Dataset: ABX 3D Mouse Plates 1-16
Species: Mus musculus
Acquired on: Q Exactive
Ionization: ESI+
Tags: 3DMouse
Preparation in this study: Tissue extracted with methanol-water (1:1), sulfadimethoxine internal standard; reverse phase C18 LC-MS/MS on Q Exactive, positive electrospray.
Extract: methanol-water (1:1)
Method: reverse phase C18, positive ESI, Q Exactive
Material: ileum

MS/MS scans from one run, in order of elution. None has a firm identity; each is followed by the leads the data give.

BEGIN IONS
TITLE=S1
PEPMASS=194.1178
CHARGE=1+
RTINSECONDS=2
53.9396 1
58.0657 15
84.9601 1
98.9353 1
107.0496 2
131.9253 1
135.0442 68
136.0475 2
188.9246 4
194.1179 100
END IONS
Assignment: [M]+ of C11H16NO2; best candidate, uncertain: (4-carboxyphenyl)methyl-trimethylazanium, C[N+](C)(C)Cc1ccc(C(=O)O)cc1. Estimated probability 0.57.
Possible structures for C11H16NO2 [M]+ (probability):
- (4-carboxyphenyl)methyl-trimethylazanium, C[N+](C)(C)Cc1ccc(C(=O)O)cc1 57%
- (3-carboxyphenyl)methyl-trimethylazanium, C[N+](C)(C)Cc1cccc(C(=O)O)c1 6%
- not listed 37%
Fragment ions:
- 58.0657 C3H8N+
- 135.0442 C8H7O2+ (loss of C3H9N)
- 194.1179 C11H16NO2+ precursor

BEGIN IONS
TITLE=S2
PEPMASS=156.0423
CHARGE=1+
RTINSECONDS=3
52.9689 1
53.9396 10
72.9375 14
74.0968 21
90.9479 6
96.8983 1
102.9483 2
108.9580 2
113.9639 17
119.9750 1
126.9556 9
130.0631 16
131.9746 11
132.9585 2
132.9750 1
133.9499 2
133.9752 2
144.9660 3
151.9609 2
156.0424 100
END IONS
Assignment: Likely inorganic or metal-containing ion. A better scan would help confirm this. Estimated probability 0.78.

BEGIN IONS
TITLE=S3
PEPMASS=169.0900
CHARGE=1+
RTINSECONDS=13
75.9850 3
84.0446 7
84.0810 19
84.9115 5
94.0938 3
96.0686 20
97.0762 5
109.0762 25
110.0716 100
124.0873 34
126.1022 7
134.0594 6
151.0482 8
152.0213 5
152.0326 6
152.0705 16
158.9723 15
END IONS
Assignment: Not annotated.

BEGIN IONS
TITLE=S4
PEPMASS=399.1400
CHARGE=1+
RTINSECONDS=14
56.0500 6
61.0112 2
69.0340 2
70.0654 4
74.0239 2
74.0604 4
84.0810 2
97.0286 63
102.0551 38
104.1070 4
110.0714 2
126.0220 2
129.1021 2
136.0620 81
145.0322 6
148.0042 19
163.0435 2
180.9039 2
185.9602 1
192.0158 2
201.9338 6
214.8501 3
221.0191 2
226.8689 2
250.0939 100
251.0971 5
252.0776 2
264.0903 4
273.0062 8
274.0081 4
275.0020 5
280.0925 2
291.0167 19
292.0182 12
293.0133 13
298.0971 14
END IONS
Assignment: Fragments with one fitting formula: 136.0620 C5H6N5+, 102.0551 C4H8NO2+, 97.0286 C5H5O2+, 56.0500 C3H6N+. Possible markers: 136.0620 (protonated adenine).

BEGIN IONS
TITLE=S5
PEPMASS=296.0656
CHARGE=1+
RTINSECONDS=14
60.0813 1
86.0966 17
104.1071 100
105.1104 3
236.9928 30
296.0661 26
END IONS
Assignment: Likely Glycero-3-phosphocholine, C[N+](C)(C)CCOP(=O)([O-])OCC(O)CO (C8H20NO6P, [M+K]+). Class: Glycerophospholipids. Estimated probability 0.87.
Possible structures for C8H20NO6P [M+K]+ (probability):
- Glycero-3-phosphocholine, C[N+](C)(C)CCOP(=O)([O-])OCC(O)CO 87%
- not listed 13%
Fragment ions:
- 86.0966 C5H12N+
- 104.1071 C5H14NO+ choline
- 236.9928 C5H11KO6P+ (*CCOP(=O)([O-])OCC(O)CO)
- 296.0661 C8H20KNO6P+ precursor

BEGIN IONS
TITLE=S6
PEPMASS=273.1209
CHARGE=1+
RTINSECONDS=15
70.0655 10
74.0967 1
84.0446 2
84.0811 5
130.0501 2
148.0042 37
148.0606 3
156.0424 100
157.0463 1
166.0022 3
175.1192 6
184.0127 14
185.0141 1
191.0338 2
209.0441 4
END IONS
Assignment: Tentative composition C10H22KN2O4+. This ion alone may not settle the call. Estimated probability 0.71.
Fragment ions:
- 70.0655 C4H8N+
- 84.0811 C5H10N+
- 156.0424 C5H11KNO2+

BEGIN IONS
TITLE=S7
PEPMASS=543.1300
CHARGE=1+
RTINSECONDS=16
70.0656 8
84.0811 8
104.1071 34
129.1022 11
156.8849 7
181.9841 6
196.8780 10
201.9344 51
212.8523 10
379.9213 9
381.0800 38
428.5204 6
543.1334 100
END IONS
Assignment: Fragments with one fitting formula: 129.1022 C6H13N2O+, 104.1071 C5H14NO+, 84.0811 C5H10N+, 70.0656 C4H8N+. Possible markers: 104.1071 (choline), 84.0811 (lysine or pipecolate immonium).

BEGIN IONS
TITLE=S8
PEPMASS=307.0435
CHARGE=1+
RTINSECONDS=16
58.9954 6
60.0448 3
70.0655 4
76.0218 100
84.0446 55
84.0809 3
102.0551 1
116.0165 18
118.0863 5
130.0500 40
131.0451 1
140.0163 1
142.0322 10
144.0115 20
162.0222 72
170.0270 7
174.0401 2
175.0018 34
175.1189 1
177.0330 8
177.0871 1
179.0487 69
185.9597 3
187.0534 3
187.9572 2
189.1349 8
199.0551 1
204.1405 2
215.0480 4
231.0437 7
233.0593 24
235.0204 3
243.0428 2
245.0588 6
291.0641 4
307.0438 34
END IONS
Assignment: Mass differences fit C5H8O4 to 175.0018. Fragments with one fitting formula: 130.0500 C5H8NO3+, 84.0446 C4H6NO+. Possible markers: 84.0446 (glutamate or glutamine fragment).
